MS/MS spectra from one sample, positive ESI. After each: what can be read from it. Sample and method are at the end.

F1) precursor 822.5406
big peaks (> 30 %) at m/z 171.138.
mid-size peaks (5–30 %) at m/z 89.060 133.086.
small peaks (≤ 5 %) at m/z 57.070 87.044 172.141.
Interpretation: Likely CCCCCCCC(=O)OCCOCCOCCOCCOCCOCCOCCOCCOCCOCCOCCOCCOCCOCCOCCO (C38H76O17, [M+NH4]+). Likely class: Fatty Acyls. Elutes at 318 s.
Peaks:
57.070 C4H9+ from *CCCC
89.060 C4H9O2+ from *CCOCCO
171.138 C10H19O2+ from *CCOC(=O)CCCCCCC
Candidates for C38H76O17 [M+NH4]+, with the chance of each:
CCCCCCCC(=O)OCCOCCOCCOCCOCCOCCOCCOCCOCCOCCOCCOCCOCCOCCOCCO: 73%
CCCCC(CC)C(=O)OCCOCCOCCOCCOCCOCCOCCOCCOCCOCCOCCOCCOCCOCCOCCO: 4%
none of these: 23%

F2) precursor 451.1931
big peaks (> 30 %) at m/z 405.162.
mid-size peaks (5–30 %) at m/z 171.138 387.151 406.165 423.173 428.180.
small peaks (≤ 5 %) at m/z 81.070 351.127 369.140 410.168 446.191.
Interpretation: Ion formula probably C21H32NaO9+. Another ion of the same compound would help confirm this. Much of the strong signal is not assigned to this ion. Elutes at 319 s.

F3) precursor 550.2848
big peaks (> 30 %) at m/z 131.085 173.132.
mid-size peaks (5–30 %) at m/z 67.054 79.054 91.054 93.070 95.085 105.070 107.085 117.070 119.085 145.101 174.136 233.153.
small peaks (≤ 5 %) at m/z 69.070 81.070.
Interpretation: C25H44NO12+; most likely C25H40O12 as [M+NH4]+. No structure assigned. Elutes at 319 s.
Peaks:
67.054 C5H7+
79.054 C6H7+
81.070 C6H9+
91.054 C7H7+
93.070 C7H9+
95.085 C7H11+
105.070 C8H9+
107.085 C8H11+
117.070 C9H9+
119.085 C9H11+
131.085 C10H11+
145.101 C11H13+
173.132 C13H17+
233.153 C15H21O2+

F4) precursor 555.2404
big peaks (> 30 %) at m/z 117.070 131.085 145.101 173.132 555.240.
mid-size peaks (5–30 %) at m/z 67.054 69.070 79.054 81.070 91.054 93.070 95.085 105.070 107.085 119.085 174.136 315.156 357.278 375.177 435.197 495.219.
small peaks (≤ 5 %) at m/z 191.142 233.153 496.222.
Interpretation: C25H40NaO12+; most likely C25H40O12 as [M+Na]+. No structure assigned. Another ion of the same compound would help confirm this. Elutes at 319 s.
Peaks:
67.054 C5H7+
69.070 C5H9+
79.054 C6H7+
81.070 C6H9+
91.054 C7H7+
93.070 C7H9+
95.085 C7H11+
105.070 C8H9+
107.085 C8H11+
117.070 C9H9+
119.085 C9H11+
131.085 C10H11+
145.101 C11H13+
173.132 C13H17+
315.156 C17H24NaO4+
375.177 C19H28NaO6+ (C6H12O6 lost)
435.197 C21H32NaO8+ (C4H8O4 lost)
495.219 C23H36NaO10+ (C2H4O2 lost)
555.240 C25H40NaO12+ (precursor)

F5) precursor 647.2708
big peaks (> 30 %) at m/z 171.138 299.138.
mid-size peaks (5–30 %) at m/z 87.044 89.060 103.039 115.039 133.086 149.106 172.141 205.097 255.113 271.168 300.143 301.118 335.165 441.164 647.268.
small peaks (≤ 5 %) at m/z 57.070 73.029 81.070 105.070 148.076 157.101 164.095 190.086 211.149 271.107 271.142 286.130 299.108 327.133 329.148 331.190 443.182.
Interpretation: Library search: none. No confident formula. By mass alone: 171.138 C10H19O2+, 115.039 C5H7O3+, 103.039 C4H7O3+, 89.060 C4H9O2+, 87.044 C4H7O2+. Possible markers: 89.060 (polyethylene glycol unit). Elutes at 320 s.

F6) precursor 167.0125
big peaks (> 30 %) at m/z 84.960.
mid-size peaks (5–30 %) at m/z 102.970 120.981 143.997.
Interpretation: Likely inorganic or metal-containing ion. Elutes at 321 s.

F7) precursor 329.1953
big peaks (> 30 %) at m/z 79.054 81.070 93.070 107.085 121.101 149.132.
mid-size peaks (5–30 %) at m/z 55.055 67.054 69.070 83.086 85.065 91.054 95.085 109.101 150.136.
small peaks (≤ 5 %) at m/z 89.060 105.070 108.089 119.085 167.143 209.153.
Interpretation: C17H29O6+; most likely C17H28O6 as [M+H]+. No structure assigned. Likely class: Carboxylic acids and derivatives. Elutes at 323 s.
Peaks:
55.055 C4H7+
67.054 C5H7+
69.070 C5H9+
79.054 C6H7+
81.070 C6H9+
83.086 C6H11+
85.065 C5H9O+
91.054 C7H7+
93.070 C7H9+
95.085 C7H11+
107.085 C8H11+
109.101 C8H13+
121.101 C9H13+
149.132 C11H17+ (C6H12O6 lost)

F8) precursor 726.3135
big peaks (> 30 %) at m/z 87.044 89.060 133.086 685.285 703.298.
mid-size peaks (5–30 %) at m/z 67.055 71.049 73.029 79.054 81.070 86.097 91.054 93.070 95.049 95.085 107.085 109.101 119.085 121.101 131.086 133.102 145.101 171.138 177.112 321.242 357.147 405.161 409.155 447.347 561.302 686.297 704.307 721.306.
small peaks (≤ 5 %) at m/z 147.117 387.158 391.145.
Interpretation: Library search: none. No confident formula. By mass alone: 171.138 C10H19O2+, 145.101 C11H13+, 131.086 C10H11+, 121.101 C9H13+, 119.085 C9H11+, 109.101 C8H13+, 107.085 C8H11+, 95.085 C7H11+, 93.070 C7H9+, 91.054 C7H7+, 89.060 C4H9O2+, 87.044 C4H7O2+, 86.097 C5H12N+, 81.070 C6H9+, 79.054 C6H7+, 73.029 C3H5O2+, 71.049 C4H7O+, 67.055 C5H7+. Possible markers: 91.054 (benzyl or tropylium), 89.060 (polyethylene glycol unit). Elutes at 323 s.

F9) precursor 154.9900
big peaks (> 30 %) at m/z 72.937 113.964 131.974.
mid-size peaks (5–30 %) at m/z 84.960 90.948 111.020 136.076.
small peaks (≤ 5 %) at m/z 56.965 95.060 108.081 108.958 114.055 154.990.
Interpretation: Likely inorganic or metal-containing ion. Elutes at 324 s.

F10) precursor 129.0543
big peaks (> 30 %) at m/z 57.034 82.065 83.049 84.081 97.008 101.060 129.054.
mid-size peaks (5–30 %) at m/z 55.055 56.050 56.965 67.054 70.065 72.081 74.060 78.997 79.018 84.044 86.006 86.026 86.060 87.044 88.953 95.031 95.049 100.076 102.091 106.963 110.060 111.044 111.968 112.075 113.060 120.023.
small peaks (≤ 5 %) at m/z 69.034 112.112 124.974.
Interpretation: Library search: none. No confident formula. Neutral losses: H2O to 111.044, CO to 101.060, CH2O2 to 83.049, C2H2O3 to 55.055. By mass alone: 113.060 C6H9O2+, 111.044 C6H7O2+, 101.060 C5H9O2+, 95.049 C6H7O+, 87.044 C4H7O2+, 84.044 C4H6NO+, 83.049 C5H7O+, 67.054 C5H7+, 57.034 C3H5O+, 56.050 C3H6N+, 55.055 C4H7+. Elutes at 324 s.

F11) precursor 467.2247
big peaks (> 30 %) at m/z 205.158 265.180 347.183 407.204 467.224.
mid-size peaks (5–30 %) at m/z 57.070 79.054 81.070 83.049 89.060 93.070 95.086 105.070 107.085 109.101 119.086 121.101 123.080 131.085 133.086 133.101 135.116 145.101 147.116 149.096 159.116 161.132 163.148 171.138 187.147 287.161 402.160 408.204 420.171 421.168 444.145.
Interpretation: C22H36NaO9+; most likely C22H36O9 as [M+Na]+. No structure assigned. Elutes at 325 s.
Peaks:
57.070 C4H9+
79.054 C6H7+
81.070 C6H9+
83.049 C5H7O+
89.060 C4H9O2+
93.070 C7H9+
95.086 C7H11+
105.070 C8H9+
107.085 C8H11+
109.101 C8H13+
119.086 C9H11+
121.101 C9H13+
123.080 C8H11O+
131.085 C10H11+
135.116 C10H15+
145.101 C11H13+
147.116 C11H15+
149.096 C10H13O+
159.116 C12H15+
161.132 C12H17+
163.148 C12H19+
171.138 C10H19O2+
187.147 C14H19+
205.158 C14H21O+
265.180 C16H25O3+
287.161 C16H24NaO3+ (C6H12O6 lost)
347.183 C18H28NaO5+ (C4H8O4 lost)
407.204 C20H32NaO7+ (C2H4O2 lost)
467.224 C22H36NaO9+ (precursor)

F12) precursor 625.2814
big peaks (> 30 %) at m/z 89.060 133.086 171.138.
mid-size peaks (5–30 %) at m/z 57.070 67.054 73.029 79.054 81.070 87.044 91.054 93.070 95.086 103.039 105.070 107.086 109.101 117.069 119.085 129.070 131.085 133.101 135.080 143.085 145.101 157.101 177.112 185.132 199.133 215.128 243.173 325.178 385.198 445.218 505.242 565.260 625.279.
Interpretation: C29H46NaO13+; most likely C29H46O13 as [M+Na]+. No structure assigned. Another ion of the same compound would help confirm this. Elutes at 325 s.
Peaks:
57.070 C4H9+
67.054 C5H7+
73.029 C3H5O2+
79.054 C6H7+
81.070 C6H9+
87.044 C4H7O2+
89.060 C4H9O2+
91.054 C7H7+
93.070 C7H9+
95.086 C7H11+
103.039 C4H7O3+
105.070 C8H9+
107.086 C8H11+
109.101 C8H13+
117.069 C9H9+
119.085 C9H11+
129.070 C10H9+
131.085 C10H11+
135.080 C9H11O+
143.085 C11H11+
145.101 C11H13+
157.101 C12H13+
171.138 C10H19O2+
177.112 C8H17O4+
185.132 C14H17+
199.133 C11H19O3+
215.128 C11H19O4+
243.173 C17H23O+
325.178 C19H26NaO3+
385.198 C21H30NaO5+
445.218 C23H34NaO7+ (C6H12O6 lost)
565.260 C27H42NaO11+ (C2H4O2 lost)
625.279 C29H46NaO13+ (precursor)

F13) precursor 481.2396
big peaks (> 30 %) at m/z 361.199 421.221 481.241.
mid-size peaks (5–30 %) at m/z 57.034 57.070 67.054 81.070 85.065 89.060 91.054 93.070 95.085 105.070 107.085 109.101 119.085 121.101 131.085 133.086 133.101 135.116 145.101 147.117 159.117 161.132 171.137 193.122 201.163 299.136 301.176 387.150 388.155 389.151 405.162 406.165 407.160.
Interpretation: Ion formula probably C23H38NaO9+. Elutes at 326 s.
Peaks:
57.034 C3H5O+
57.070 C4H9+
67.054 C5H7+
81.070 C6H9+
85.065 C5H9O+
89.060 C4H9O2+
91.054 C7H7+
93.070 C7H9+
95.085 C7H11+
105.070 C8H9+
107.085 C8H11+
109.101 C8H13+
119.085 C9H11+
121.101 C9H13+
131.085 C10H11+
135.116 C10H15+
145.101 C11H13+
147.117 C11H15+
159.117 C12H15+
161.132 C12H17+
171.137 C10H19O2+
193.122 C12H17O2+
201.163 C15H21+
301.176 C17H26NaO3+ (C6H12O6 lost)
361.199 C19H30NaO5+ (C4H8O4 lost)
481.241 C23H38NaO9+ (precursor)

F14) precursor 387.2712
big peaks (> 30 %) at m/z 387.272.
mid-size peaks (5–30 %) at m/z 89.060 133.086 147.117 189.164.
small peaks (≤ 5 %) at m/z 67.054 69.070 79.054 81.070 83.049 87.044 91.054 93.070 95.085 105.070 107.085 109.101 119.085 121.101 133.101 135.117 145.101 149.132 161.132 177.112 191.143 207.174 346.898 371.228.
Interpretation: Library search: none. No confident formula. By mass alone: 161.132 C12H17+, 149.132 C11H17+, 147.117 C11H15+, 145.101 C11H13+, 135.117 C10H15+, 121.101 C9H13+, 119.085 C9H11+, 109.101 C8H13+, 107.085 C8H11+, 105.070 C8H9+, 95.085 C7H11+, 93.070 C7H9+, 91.054 C7H7+, 89.060 C4H9O2+, 87.044 C4H7O2+, 83.049 C5H7O+, 81.070 C6H9+, 79.054 C6H7+, 69.070 C5H9+, 67.054 C5H7+. Possible markers: 91.054 (benzyl or tropylium), 89.060 (polyethylene glycol unit). Elutes at 326 s.

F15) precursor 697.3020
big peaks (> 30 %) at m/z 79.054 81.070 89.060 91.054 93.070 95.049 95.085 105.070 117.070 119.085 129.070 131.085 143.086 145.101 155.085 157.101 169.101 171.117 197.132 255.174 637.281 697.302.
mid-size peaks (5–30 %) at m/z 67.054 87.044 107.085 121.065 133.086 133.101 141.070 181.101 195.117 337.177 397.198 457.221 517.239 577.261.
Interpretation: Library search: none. Candidate ion formulas, none certain: C29H49N2O17+, score 0.58; C27H54O18P+, score 0.16. Assuming C29H49N2O17+: fragment formulas: 637.281 C27H45N2O15+, 577.261 C25H41N2O13+, 517.239 C23H37N2O11+, 457.221 C26H33O7+, 397.198 C19H29N2O7+, 255.174 C18H23O+, 197.132 C15H17+, 195.117 C15H15+, 181.101 C14H13+, 171.117 C13H15+, 169.101 C13H13+, 157.101 C12H13+, 155.085 C12H11+, 145.101 C11H13+, 143.086 C11H11+, 141.070 C11H9+, 131.085 C10H11+, 129.070 C10H9+, 121.065 C8H9O+, 119.085 C9H11+, 117.070 C9H9+, 107.085 C8H11+, 105.070 C8H9+, 95.085 C7H11+, 95.049 C6H7O+, 93.070 C7H9+, 91.054 C7H7+, 89.060 C4H9O2+, 87.044 C4H7O2+, 81.070 C6H9+, 79.054 C6H7+, 67.054 C5H7+. Neutral losses: C2H4O2 to 637.281, C6H12O6 to 517.239. Elutes at 327 s.

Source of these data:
Organism or sample type: Homo sapiens
MS platform: Q Exactive
Study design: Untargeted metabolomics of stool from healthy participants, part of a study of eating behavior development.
Extract: ethanol-water (9:1)
Method: C18 RP-UHPLC, Q Exactive, positive mode
Clinical group: healthy
Material: stool
Dataset: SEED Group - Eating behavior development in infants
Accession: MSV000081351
